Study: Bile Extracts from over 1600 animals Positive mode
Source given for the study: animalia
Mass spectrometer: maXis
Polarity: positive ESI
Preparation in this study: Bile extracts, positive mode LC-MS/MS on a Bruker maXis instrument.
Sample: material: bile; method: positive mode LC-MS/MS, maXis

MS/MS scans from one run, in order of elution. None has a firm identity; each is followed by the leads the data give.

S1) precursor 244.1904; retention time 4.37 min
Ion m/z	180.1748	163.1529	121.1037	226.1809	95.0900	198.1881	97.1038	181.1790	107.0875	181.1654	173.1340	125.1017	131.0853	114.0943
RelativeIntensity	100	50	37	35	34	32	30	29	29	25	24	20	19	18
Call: Likely formula C13H25NO3 ([M+H]+, ion C13H26NO3+).

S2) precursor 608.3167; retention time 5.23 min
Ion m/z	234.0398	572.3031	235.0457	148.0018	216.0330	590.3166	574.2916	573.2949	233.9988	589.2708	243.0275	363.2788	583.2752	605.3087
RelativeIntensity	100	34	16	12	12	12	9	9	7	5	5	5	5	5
label	-	-	-	C5H3NNaO3+	C8H10NO4S+	C30H49NNaO7S+ (H2O lost)	-	-	-	-	-	-	-	-
Call: Likely formula C30H51NO8S ([M+Na]+, ion C30H51NNaO8S+). This ion alone may not settle the call.

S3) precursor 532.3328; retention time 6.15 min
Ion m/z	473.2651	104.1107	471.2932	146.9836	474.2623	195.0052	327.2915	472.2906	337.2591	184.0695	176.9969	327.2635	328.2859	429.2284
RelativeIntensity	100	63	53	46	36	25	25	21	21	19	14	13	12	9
label	C22H43NaO7P+ (C3H9N lost)	-	-	C4H4O4P+	C21H42NNaO7P+ (C4H10 lost)	-	C20H39O3+	-	-	-	-	-	C19H38NO3+	-
Call: Best ion formula, uncertain: C25H52NNaO7P+.

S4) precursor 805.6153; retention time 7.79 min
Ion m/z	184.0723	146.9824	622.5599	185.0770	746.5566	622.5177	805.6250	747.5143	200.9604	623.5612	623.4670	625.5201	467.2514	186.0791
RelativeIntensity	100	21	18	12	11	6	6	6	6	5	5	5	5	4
label	C5H15NO4P+	-	C42H72NO2+	-	C45H79O6P+•	-	C47H86N2O6P+ precursor	-	-	-	-	-	-	-
Call: Tentatively the lipid SM 42:6;O2 (C47H85N2O6P, [M+H]+).
